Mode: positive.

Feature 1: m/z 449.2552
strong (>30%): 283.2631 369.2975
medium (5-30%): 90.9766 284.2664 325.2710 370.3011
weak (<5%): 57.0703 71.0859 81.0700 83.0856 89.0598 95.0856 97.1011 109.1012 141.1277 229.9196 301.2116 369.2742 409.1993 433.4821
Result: C20H42NaO7S+; most likely C20H42O7S as [M+Na]+. No structure assigned. Class: Organic sulfuric acids and derivatives. Estimated probability 0.73. tR 420 s.
Annotated peaks: 89.0598 = C4H9O2+; 95.0856 = C7H11+; 283.2631 = C18H35O2+; 325.2710 = C18H38NaO3+; 369.2975 = C20H42NaO4+ (loss of SO3)
Chance of each structure for C20H42O7S [M+Na]+: 37% 2-[2-(2-tetradecoxyethoxy)ethoxy]ethyl hydrogen sulfate, CCCCCCCCCCCCCCOCCOCCOCCOS(=O)(=O)O; 63% not listed

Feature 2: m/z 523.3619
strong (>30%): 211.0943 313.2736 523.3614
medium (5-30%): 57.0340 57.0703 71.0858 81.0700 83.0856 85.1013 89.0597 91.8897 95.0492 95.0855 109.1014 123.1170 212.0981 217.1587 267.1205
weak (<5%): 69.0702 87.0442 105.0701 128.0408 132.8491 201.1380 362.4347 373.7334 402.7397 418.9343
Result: Tentative composition C28H52NaO7+. tR 420 s.
Annotated peaks: 57.0340 = C3H5O+; 57.0703 = C4H9+; 69.0702 = C5H9+; 71.0858 = C5H11+; 81.0700 = C6H9+; 83.0856 = C6H11+; 85.1013 = C6H13+; 87.0442 = C4H7O2+; 95.0492 = C6H7O+; 95.0855 = C7H11+; 105.0701 = C8H9+; 109.1014 = C8H13+; 123.1170 = C9H15+; 211.0943 = C9H16NaO4+; 217.1587 = C15H21O+; 267.1205 = C12H20NaO5+; 313.2736 = C19H37O3+; 523.3614 = precursor

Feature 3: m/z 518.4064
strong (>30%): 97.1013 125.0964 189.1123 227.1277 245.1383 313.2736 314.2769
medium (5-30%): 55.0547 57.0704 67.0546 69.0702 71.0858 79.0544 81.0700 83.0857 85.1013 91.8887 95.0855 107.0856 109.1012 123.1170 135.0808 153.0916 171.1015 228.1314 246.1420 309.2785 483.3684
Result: Tentative composition C28H56NO7+. tR 420 s.
Annotated peaks: 55.0547 = C4H7+; 57.0704 = C4H9+; 67.0546 = C5H7+; 69.0702 = C5H9+; 71.0858 = C5H11+; 79.0544 = C6H7+; 81.0700 = C6H9+; 83.0857 = C6H11+; 85.1013 = C6H13+; 95.0855 = C7H11+; 97.1013 = C7H13+; 107.0856 = C8H11+; 109.1012 = C8H13+; 123.1170 = C9H15+; 125.0964 = C8H13O+; 135.0808 = C9H11O+; 153.0916 = C9H13O2+; 171.1015 = C9H15O3+; 189.1123 = C9H17O4+; 227.1277 = C12H19O4+; 245.1383 = C12H21O5+; 309.2785 = C20H37O2+; 313.2736 = C19H37O3+; 483.3684 = C28H51O6+ (loss of H2O + NH3)

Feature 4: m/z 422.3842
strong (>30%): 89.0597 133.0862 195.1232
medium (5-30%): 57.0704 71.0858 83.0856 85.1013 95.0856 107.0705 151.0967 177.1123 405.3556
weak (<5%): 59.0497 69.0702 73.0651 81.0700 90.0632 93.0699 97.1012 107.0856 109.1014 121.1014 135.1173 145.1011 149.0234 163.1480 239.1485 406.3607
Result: [M+NH4]+ of C23H48O5; a weak lead is 2-[2-[2-(2-pentadecoxyethoxy)ethoxy]ethoxy]ethanol, CCCCCCCCCCCCCCCOCCOCCOCCOCCO or something close to it. Class: Organooxygen compounds. Estimated probability 0.53. tR 420 s.
Annotated peaks: 57.0704 = C4H9+; 71.0858 = C5H11+; 81.0700 = C6H9+; 83.0856 = C6H11+; 85.1013 = C6H13+; 95.0856 = C7H11+; 107.0705 = C4H11O3+; 151.0967 = C6H15O4+; 195.1232 = C8H19O5+
Chance of each structure for C23H48O5 [M+NH4]+: 53% 2-[2-[2-(2-pentadecoxyethoxy)ethoxy]ethoxy]ethanol, CCCCCCCCCCCCCCCOCCOCCOCCOCCO; 47% not listed

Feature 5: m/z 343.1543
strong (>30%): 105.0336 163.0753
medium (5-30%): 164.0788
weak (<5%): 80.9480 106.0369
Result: Tentatively Di(propylene glycol) dibenzoate, CC(COCC(C)OC(=O)c1ccccc1)OC(=O)c1ccccc1 (C20H22O5, [M+H]+). Class: Benzene and substituted derivatives. Estimated probability 0.61. tR 422 s.
Annotated peaks: 105.0336 = C7H5O+; 163.0753 = C10H11O2+
Chance of each structure for C20H22O5 [M+H]+: 61% Di(propylene glycol) dibenzoate, CC(COCC(C)OC(=O)c1ccccc1)OC(=O)c1ccccc1; 11% 2-(2-benzoyloxypropoxy)propyl benzoate, CC(COC(=O)c1ccccc1)OCC(C)OC(=O)c1ccccc1; 10% 3-(3-benzoyloxypropoxy)propyl benzoate, O=C(OCCCOCCCOC(=O)c1ccccc1)c1ccccc1; 9% 2-(1-benzoyloxypropan-2-yloxy)propyl benzoate, CC(COC(=O)c1ccccc1)OC(C)COC(=O)c1ccccc1; 9% not listed

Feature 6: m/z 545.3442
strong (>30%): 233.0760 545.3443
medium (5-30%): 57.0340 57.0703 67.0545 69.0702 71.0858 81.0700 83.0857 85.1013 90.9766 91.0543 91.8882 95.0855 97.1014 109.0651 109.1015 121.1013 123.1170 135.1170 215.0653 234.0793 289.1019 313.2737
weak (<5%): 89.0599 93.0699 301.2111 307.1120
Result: Low-mass fragments fit 135.1170 C10H15+, 123.1170 C9H15+, 121.1013 C9H13+, 109.1015 C8H13+, 109.0651 C7H9O+, 97.1014 C7H13+, 95.0855 C7H11+, 91.0543 C7H7+, 85.1013 C6H13+, 83.0857 C6H11+, 81.0700 C6H9+, 71.0858 C5H11+, 69.0702 C5H9+, 67.0545 C5H7+, 57.0703 C4H9+, 57.0340 C3H5O+. tR 422 s.

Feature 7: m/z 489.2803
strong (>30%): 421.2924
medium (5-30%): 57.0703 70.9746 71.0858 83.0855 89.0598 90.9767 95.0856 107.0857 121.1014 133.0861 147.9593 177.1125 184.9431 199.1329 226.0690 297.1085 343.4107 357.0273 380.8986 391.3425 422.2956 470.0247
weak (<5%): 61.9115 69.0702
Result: Low-mass fragments fit 133.0861 C6H13O3+, 121.1014 C9H13+, 107.0857 C8H11+, 95.0856 C7H11+, 89.0598 C4H9O2+, 83.0855 C6H11+, 71.0858 C5H11+, 57.0703 C4H9+. tR 422 s.

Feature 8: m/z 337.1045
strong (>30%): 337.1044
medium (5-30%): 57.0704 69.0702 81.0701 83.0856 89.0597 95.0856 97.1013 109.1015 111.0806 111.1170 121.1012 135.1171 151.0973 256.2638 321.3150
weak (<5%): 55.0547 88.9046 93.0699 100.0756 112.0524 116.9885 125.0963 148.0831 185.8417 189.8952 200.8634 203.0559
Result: Tentative composition C18H18NaO5+. Estimated probability 0.69. tR 423 s.
Annotated peaks: 55.0547 = C4H7+; 57.0704 = C4H9+; 69.0702 = C5H9+; 81.0701 = C6H9+; 83.0856 = C6H11+; 93.0699 = C7H9+; 95.0856 = C7H11+; 97.1013 = C7H13+; 109.1015 = C8H13+; 111.0806 = C7H11O+; 121.1012 = C9H13+; 125.0963 = C8H13O+; 135.1171 = C10H15+; 337.1044 = precursor

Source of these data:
Species: Homo sapiens
MS platform: Q Exactive
Study design: Pilot test of skin swab samples from people analysed by untargeted LC-MS/MS.
Preparation in this study: Swab extracts dissolved in methanol:water (50:50); 5 ul injection; Q Exactive Thermo mass spectrometer, LC-MS/MS.
Run details: material: skin swab; method: Q Exactive, LC-MS/MS; extract: methanol:water (50:50)
Data set: CMI Loreal pilot swab samples test
